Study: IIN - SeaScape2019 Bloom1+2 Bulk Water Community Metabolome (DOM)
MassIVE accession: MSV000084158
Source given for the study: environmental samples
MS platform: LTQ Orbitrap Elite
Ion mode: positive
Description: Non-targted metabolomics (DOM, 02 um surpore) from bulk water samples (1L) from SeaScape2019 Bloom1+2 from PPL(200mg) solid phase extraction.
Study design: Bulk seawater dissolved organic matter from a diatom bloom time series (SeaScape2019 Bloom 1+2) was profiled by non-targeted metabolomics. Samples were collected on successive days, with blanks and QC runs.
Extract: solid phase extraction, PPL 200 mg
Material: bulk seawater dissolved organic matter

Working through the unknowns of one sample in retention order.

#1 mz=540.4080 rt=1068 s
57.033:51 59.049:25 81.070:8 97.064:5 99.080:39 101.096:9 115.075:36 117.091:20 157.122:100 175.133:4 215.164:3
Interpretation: Ion C27H58NO9+, likely [M+NH4]+ of C27H54O9; structure open. Likely class: Organooxygen compounds.
Structure candidates for C27H54O9 [M+NH4]+, most likely first: C=CCOCC(C)OCC(C)OCC(C)OCC(C)OCC(C)OCC(C)OCC(C)OCC(C)O (in silico): 0.19 | C=CCOC(C)COC(C)COC(C)COC(C)COC(C)COC(C)COC(C)COC(C)CO (in silico): 0.03 | something else: 0.78
Annotated peaks: m/z 175.133 C9H19O3+ | m/z 157.122 C9H17O2+ | m/z 117.091 C6H13O2+ | m/z 115.075 C6H11O2+ | m/z 101.096 C6H13O+ | m/z 99.080 C6H11O+ | m/z 97.064 C6H9O+ | m/z 81.070 C6H9+ | m/z 59.049 C3H7O+ | m/z 57.033 C3H5O+

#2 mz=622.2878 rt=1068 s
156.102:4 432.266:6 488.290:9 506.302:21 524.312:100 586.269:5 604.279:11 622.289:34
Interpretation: Mass differences fit H2O to 604.279, H3PO4 to 524.312. Tentative formulas, best first: C33H46NNaO7P+ 0.29. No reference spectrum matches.

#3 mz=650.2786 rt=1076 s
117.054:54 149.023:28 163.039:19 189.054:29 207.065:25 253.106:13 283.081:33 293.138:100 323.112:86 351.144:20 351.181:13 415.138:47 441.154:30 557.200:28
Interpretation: Ion C32H44NO13+, likely [M+NH4]+ of C32H40O13; structure open.
Annotated peaks: m/z 557.200 C29H33O11+ (C3H11NO2 lost) | m/z 441.154 C24H25O8+ | m/z 415.138 C22H23O8+ | m/z 351.181 C22H25NO3+• | m/z 323.112 C16H19O7+ | m/z 293.138 C16H21O5+ | m/z 283.081 C13H15O7+ | m/z 253.106 C13H17O5+ | m/z 207.065 C11H11O4+ | m/z 189.054 C11H9O3+ | m/z 163.039 C9H7O3+ | m/z 149.023 C8H5O3+ | m/z 117.054 C5H9O3+

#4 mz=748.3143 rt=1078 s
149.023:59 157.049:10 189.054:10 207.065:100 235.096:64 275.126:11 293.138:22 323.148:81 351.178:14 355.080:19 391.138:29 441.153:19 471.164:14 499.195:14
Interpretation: Ion C37H50NO15+, likely [M+NH4]+ of C37H46O15; structure open.
Annotated peaks: m/z 499.195 C27H31O9+ | m/z 471.164 C25H27O9+ | m/z 441.153 C24H25O8+ | m/z 391.138 C20H23O8+ | m/z 355.080 C19H15O7+ | m/z 351.178 C19H27O6+ | m/z 323.148 C17H23O6+ | m/z 293.138 C16H21O5+ | m/z 235.096 C13H15O4+ | m/z 207.065 C11H11O4+ | m/z 189.054 C11H9O3+ | m/z 157.049 C7H9O4+ | m/z 149.023 C8H5O3+

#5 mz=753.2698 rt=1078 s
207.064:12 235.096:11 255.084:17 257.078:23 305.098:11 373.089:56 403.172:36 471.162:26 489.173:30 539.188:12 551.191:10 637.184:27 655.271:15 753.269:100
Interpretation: Ion C37H46NaO15+, likely [M+Na]+ of C37H46O15; structure open.
Annotated peaks: m/z 753.269 C37H46NaO15+ (precursor) | m/z 551.191 C30H31O10+ | m/z 403.172 C20H28NaO7+ | m/z 373.089 C17H18NaO8+ | m/z 305.098 C14H18NaO6+ | m/z 257.078 C13H14NaO4+ | m/z 255.084 C10H16NaO6+ | m/z 235.096 C13H15O4+ | m/z 207.064 C11H11O4+

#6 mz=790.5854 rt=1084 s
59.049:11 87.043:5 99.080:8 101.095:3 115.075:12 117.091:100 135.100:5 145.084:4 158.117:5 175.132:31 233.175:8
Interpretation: Likely CC(O)COC(C)COC(C)COC(C)COC(C)COC(C)COC(C)COC(C)COC(C)COC(C)COC(C)COC(C)COC(C)CO (C39H80O14, [M+NH4]+). Likely class: Organooxygen compounds.
Structure candidates for C39H80O14 [M+NH4]+, most likely first: CC(O)COC(C)COC(C)COC(C)COC(C)COC(C)COC(C)COC(C)COC(C)COC(C)COC(C)COC(C)COC(C)CO: 0.74 | something else: 0.26
Annotated peaks: m/z 175.132 C9H19O3+ | m/z 158.117 C8H16NO2+ | m/z 135.100 C6H15O3+ | m/z 117.091 C6H13O2+ | m/z 115.075 C6H11O2+ | m/z 99.080 C6H11O+ | m/z 87.043 C4H7O2+ | m/z 59.049 C3H7O+

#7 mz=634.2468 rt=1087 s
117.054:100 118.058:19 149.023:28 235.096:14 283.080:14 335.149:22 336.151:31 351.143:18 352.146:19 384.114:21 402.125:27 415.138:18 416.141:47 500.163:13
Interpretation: Ion C31H40NO13+, likely [M+NH4]+ of C31H36O13; structure open. This scan alone may not settle the call.
Annotated peaks: m/z 415.138 C22H23O8+ | m/z 351.143 C18H23O7+ | m/z 335.149 C18H23O6+ | m/z 283.080 C13H15O7+ | m/z 235.096 C13H15O4+ | m/z 149.023 C8H5O3+ | m/z 117.054 C5H9O3+

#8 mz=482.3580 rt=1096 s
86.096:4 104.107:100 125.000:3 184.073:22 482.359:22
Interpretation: Likely the lipid LPC O-16:0 (C24H52NO6P, [M+H]+).
Annotated peaks: m/z 482.359 C24H53NO6P+ (precursor) | m/z 184.073 C5H15NO4P+ | m/z 104.107 C5H14NO+ | m/z 86.096 C5H12N+

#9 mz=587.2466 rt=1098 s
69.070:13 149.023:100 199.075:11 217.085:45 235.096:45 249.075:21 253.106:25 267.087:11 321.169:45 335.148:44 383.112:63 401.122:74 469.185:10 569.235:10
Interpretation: Ion formula probably C31H39O11+.
Annotated peaks: m/z 569.235 C31H37O10+ (H2O lost) | m/z 469.185 C26H29O8+ | m/z 401.122 C21H21O8+ | m/z 383.112 C21H19O7+ | m/z 335.148 C18H23O6+ | m/z 321.169 C18H25O5+ | m/z 253.106 C13H17O5+ | m/z 249.075 C13H13O5+ | m/z 235.096 C13H15O4+ | m/z 217.085 C13H13O3+ | m/z 199.075 C13H11O2+ | m/z 149.023 C8H5O3+ | m/z 69.070 C5H9+

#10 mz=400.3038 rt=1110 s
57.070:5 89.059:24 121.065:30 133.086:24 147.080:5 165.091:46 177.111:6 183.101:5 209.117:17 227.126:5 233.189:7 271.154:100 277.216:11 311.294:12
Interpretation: Likely Triton X-45(n=4), CC(C)(C)CC(C)(C)c1ccc(OCCOCCOCCOCCO)cc1 (C22H38O5, [M+NH4]+).
Structure candidates for C22H38O5 [M+NH4]+, most likely first: Triton X-45(n=4), CC(C)(C)CC(C)(C)c1ccc(OCCOCCOCCOCCO)cc1: 0.73 | CCCCCC(C)(C)c1ccc(OCCOCCOCCOCCO)cc1: 0.04 | something else: 0.23
Annotated peaks: m/z 311.294 C20H39O2+ (C2H3NO3 lost) | m/z 271.154 C14H23O5+ | m/z 209.117 C12H17O3+ | m/z 183.101 C10H15O3+ | m/z 165.091 C10H13O2+ | m/z 147.080 C10H11O+ | m/z 121.065 C8H9O+ | m/z 57.070 C4H9+

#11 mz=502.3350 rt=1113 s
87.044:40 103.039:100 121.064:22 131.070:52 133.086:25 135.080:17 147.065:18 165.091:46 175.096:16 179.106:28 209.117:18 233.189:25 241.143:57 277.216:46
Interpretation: Tentatively CC(C)(C)CC(C)(C)c1ccc(OCCOCCOCCOCCOCCOCC(=O)O)cc1 (C26H44O8, [M+NH4]+).
Structure candidates for C26H44O8 [M+NH4]+, most likely first: CC(C)(C)CC(C)(C)c1ccc(OCCOCCOCCOCCOCCOCC(=O)O)cc1: 0.59 | CCCCCCCCc1ccc(OCCOCCOCCOCCOCCOCC(=O)O)cc1: 0.12 | CCCCCC(C)(C)c1ccc(OCCOCCOCCOCCOCCOCC(=O)O)cc1: 0.03 | something else: 0.26
Annotated peaks: m/z 277.216 C18H29O2+ | m/z 241.143 C13H21O4+ | m/z 233.189 C16H25O+ | m/z 209.117 C12H17O3+ | m/z 179.106 C11H15O2+ | m/z 175.096 C8H15O4+ | m/z 165.091 C10H13O2+ | m/z 147.065 C6H11O4+ | m/z 135.080 C9H11O+ | m/z 133.086 C6H13O3+ | m/z 131.070 C6H11O3+ | m/z 121.064 C8H9O+ | m/z 103.039 C4H7O3+ | m/z 87.044 C4H7O2+

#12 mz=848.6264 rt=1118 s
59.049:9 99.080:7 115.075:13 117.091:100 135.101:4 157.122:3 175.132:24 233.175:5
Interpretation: Likely CC(O)COC(C)COC(C)COC(C)COC(C)COC(C)COC(C)COC(C)COC(C)COC(C)COC(C)COC(C)COC(C)COC(C)CO (C42H86O15, [M+NH4]+). Likely class: Organooxygen compounds.
Structure candidates for C42H86O15 [M+NH4]+, most likely first: CC(O)COC(C)COC(C)COC(C)COC(C)COC(C)COC(C)COC(C)COC(C)COC(C)COC(C)COC(C)COC(C)COC(C)CO: 0.78 | something else: 0.22
Annotated peaks: m/z 175.132 C9H19O3+ | m/z 117.091 C6H13O2+ | m/z 115.075 C6H11O2+ | m/z 99.080 C6H11O+ | m/z 59.049 C3H7O+

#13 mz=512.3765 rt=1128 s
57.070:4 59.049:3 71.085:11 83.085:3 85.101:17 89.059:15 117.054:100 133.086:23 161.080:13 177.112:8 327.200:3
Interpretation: [M+NH4]+ of C25H50O9; probably CCCCCCCCCCOCCOCCOCCOCCOCCOCCOCC(=O)OC or a near isomer.
Structure candidates for C25H50O9 [M+NH4]+, most likely first: CCCCCCCCCCOCCOCCOCCOCCOCCOCCOCC(=O)OC: 0.73 | something else: 0.27
Annotated peaks: m/z 177.112 C8H17O4+ | m/z 161.080 C7H13O4+ | m/z 133.086 C6H13O3+ | m/z 117.054 C5H9O3+ | m/z 89.059 C4H9O2+ | m/z 85.101 C6H13+ | m/z 71.085 C5H11+ | m/z 57.070 C4H9+

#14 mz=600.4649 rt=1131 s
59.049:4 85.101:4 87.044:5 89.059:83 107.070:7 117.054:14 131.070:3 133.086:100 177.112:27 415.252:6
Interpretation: [M+NH4]+ of C30H62O10; probably Polidocanol, CCCCCCCCCCCCOCCOCCOCCOCCOCCOCCOCCOCCOCCO or a near isomer. Likely class: Organooxygen compounds.
Structure candidates for C30H62O10 [M+NH4]+, most likely first: Polidocanol, CCCCCCCCCCCCOCCOCCOCCOCCOCCOCCOCCOCCOCCO: 0.86 | something else: 0.14
Annotated peaks: m/z 415.252 C18H39O10+ | m/z 177.112 C8H17O4+ | m/z 133.086 C6H13O3+ | m/z 117.054 C5H9O3+ | m/z 107.070 C4H11O3+ | m/z 89.059 C4H9O2+ | m/z 87.044 C4H7O2+ | m/z 85.101 C6H13+

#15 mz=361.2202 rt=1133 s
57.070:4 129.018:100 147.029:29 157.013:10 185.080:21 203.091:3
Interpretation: Likely Tributyl citrate, CCCCOC(=O)CC(O)(CC(=O)OCCCC)C(=O)OCCCC (C18H32O7, [M+H]+). Likely class: Carboxylic acids and derivatives.
Structure candidates for C18H32O7 [M+H]+, most likely first: Tributyl citrate, CCCCOC(=O)CC(O)(CC(=O)OCCCC)C(=O)OCCCC: 0.81 | tris(2-methylpropyl) 2-hydroxypropane-1,2,3-tricarboxylate, CC(C)COC(=O)CC(O)(CC(=O)OCC(C)C)C(=O)OCC(C)C: 0.05 | something else: 0.14
Annotated peaks: m/z 185.080 C9H13O4+ | m/z 157.013 C6H5O5+ | m/z 147.029 C5H7O5+ | m/z 129.018 C5H5O4+
